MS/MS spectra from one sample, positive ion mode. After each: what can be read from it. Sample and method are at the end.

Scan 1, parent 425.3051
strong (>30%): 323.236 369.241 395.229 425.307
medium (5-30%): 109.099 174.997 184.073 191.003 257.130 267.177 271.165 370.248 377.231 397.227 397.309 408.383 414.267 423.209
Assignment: Losses from the precursor: CO to 397.309, C4H8 to 369.241. Observed at 11.4 min.

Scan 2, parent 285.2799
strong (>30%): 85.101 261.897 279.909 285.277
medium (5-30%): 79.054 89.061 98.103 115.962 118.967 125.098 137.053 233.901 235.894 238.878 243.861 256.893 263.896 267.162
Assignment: Fragments with one fitting formula: 85.101 C6H13+, 79.054 C6H7+. Observed at 11.4 min.

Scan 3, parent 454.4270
strong (>30%): 184.133 [C10H18NO2+] 436.416 [C28H54NO2+ (H2O lost)] 437.420 454.425 [precursor]
medium (5-30%): 121.102 138.127 [C9H16N+] 166.120 184.069 268.300 [C18H38N+ (C10H18O3 lost)] 269.298 270.315 [C18H40N+ (C10H16O3 lost)] 271.322 408.409 452.508
weak (<5%): 413.270 434.404 437.379 438.418
Assignment: Best ion formula, uncertain: C28H56NO3+. This scan alone may not settle the call. Confidence 0.86. Observed at 11.8 min.

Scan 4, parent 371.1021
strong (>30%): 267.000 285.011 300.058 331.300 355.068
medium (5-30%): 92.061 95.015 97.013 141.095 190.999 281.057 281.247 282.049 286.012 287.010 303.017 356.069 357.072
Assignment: Best ion formula, uncertain: C20H20O5P+. Possibly formed in the source. Some main peaks are unassigned, so the spectrum may be mixed. Observed at 11.6 min.

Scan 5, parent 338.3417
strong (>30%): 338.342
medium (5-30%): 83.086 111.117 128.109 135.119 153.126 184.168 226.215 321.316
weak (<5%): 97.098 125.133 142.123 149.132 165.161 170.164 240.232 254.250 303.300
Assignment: Probably FA 22:1 amide, C22H43NO, as [M+H]+. Observed at 11.7 min.

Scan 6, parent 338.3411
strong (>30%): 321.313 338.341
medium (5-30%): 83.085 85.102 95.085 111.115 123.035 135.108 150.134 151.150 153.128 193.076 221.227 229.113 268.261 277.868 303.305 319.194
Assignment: Composition C22H44NO+; not identified further. Observed at 11.7 min.

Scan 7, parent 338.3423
strong (>30%): 338.343 [precursor]
medium (5-30%): 83.086 [C6H11+] 97.100 [C7H13+] 111.117 [C8H15+] 114.093 303.303 [C22H39+ (H2O + NH3 lost)] 321.315 [C22H41O+ (NH3 lost)]
weak (<5%): 81.069 98.103 109.100 [C8H13+] 125.095 [C8H13O+] 125.132 [C9H17+] 128.107 [C7H14NO+] 135.119 170.153 [C10H20NO+ (C12H24 lost)] 184.173 240.240 268.268
Assignment: C22H44NO+; most likely C22H43NO as [M+H]+. No structure assigned. Confidence 0.77. Observed at 11.8 min.

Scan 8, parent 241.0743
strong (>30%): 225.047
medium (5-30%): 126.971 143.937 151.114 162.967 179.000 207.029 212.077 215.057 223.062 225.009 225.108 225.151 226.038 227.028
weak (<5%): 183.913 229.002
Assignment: Reads as siloxane background ion. This scan alone may not settle the call. Confidence 0.93. Observed at 11.6 min.

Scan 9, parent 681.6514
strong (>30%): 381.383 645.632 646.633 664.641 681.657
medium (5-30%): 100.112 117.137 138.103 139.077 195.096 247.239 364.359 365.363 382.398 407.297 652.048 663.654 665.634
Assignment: Losses from the precursor: 2 H2O to 645.632. Fragments with one fitting formula: 100.112 C6H14N+. Observed at 11.7 min.

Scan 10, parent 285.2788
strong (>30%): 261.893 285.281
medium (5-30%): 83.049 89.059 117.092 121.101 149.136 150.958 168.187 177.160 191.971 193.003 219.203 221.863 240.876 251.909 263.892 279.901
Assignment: Fragments with one fitting formula: 117.092 C6H13O2+, 89.059 C4H9O2+. Observed at 11.4 min.

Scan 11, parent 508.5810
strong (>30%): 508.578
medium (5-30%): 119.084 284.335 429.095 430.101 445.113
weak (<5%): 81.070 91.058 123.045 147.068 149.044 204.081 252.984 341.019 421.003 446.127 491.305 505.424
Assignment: Fragments with one fitting formula: 123.045 C7H7O2+, 81.070 C6H9+. Observed at 11.4 min.

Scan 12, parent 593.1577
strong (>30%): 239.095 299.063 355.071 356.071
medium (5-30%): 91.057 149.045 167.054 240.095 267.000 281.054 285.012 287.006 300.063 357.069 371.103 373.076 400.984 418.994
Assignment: Reads as siloxane background ion. Confidence 0.95. Observed at 11.6 min.

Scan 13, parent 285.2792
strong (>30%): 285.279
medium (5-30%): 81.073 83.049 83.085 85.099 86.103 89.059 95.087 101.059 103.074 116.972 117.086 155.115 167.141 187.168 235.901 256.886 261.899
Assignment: Composition C18H37O2+; not identified further. Observed at 11.5 min.

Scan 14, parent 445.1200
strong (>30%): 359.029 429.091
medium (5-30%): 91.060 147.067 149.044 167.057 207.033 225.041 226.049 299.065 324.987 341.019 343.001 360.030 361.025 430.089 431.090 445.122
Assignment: Reads as siloxane background ion. Confidence 0.95. Observed at 11.6 min.

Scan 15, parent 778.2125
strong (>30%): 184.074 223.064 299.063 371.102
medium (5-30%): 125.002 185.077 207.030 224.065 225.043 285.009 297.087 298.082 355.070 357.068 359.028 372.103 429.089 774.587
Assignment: Reads as siloxane background ion. Confidence 0.95. Observed at 11.7 min.

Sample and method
Mass spectrometer: maXis 4G
Run type: blank
Study: Nobel twin study blood plasma
